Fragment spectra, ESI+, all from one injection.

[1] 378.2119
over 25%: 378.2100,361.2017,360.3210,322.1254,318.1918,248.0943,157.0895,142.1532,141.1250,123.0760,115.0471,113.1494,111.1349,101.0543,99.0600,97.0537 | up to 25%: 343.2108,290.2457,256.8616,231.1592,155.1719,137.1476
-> Ion formula probably C17H32NO8+. A better scan would help confirm this. Much of the strong signal is not assigned to this ion. RT 4.2 min.

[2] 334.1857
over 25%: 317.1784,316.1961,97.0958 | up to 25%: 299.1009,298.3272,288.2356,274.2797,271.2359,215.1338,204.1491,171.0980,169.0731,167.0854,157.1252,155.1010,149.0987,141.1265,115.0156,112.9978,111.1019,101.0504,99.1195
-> Composition C15H28NO7+; not identified further. A better scan would help confirm this. Much of the strong signal is not assigned to this ion. RT 4.2 min.

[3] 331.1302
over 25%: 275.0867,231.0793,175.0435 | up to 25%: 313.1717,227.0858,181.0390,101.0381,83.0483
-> Ion formula probably C18H15N6O+. May be an in-source fragment. Much of the strong signal is not assigned to this ion. RT 4.7 min.

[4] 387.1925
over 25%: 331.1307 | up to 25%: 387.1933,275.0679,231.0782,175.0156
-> Tentative formulas, best first: C19H32O6P+ (score 0.55, explains 100%); C24H28NaO3+ (score 0.08, explains 100%). The first would be C19H31O6P as [M+H]+. If C19H32O6P+: fragment formulas: 331.1307 C15H24O6P+, 275.0679 C11H16O6P+, 231.0782 C10H16O4P+, 175.0156 C6H8O4P+. Mass differences fit C4H8 to 331.1307. RT 4.3 min.

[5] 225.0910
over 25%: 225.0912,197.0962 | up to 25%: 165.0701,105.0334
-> Tentatively methyl 2-hydroxy-2,2-diphenylacetate, COC(=O)C(O)(c1ccccc1)c1ccccc1 (C15H14O3, [M+H-H2O]+). Estimated probability 0.69. RT 4.4 min.
Chance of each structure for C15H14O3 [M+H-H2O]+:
  0.69 methyl 2-hydroxy-2,2-diphenylacetate, COC(=O)C(O)(c1ccccc1)c1ccccc1
  0.31 something else
Assigned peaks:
  105.0334 = C7H5O+
  165.0701 = C13H9+ (C2H4O2 lost)
  197.0962 = C14H13O+ (CO lost)
  225.0912 = precursor

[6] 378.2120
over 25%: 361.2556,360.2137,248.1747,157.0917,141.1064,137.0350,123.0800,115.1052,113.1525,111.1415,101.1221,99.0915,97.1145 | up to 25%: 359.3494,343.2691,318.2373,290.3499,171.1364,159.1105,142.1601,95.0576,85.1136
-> Ion formula probably C17H32NO8+. A better scan would help confirm this. Much of the strong signal is not assigned to this ion. RT 4.7 min.

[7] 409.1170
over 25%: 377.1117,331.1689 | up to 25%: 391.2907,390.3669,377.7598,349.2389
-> Reads as metal adduct ion. A better scan would help confirm this. Estimated probability 0.79. RT 4.3 min.

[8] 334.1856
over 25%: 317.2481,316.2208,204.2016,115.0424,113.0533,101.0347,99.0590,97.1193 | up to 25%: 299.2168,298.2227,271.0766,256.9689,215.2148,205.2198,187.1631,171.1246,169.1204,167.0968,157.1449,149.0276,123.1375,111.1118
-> Composition C15H28NO7+; not identified further. A better scan would help confirm this. Much of the strong signal is not assigned to this ion. RT 4.6 min.

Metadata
Sample origin: Homo sapiens
Mass spectrometer: LTQ Velos ETD
Study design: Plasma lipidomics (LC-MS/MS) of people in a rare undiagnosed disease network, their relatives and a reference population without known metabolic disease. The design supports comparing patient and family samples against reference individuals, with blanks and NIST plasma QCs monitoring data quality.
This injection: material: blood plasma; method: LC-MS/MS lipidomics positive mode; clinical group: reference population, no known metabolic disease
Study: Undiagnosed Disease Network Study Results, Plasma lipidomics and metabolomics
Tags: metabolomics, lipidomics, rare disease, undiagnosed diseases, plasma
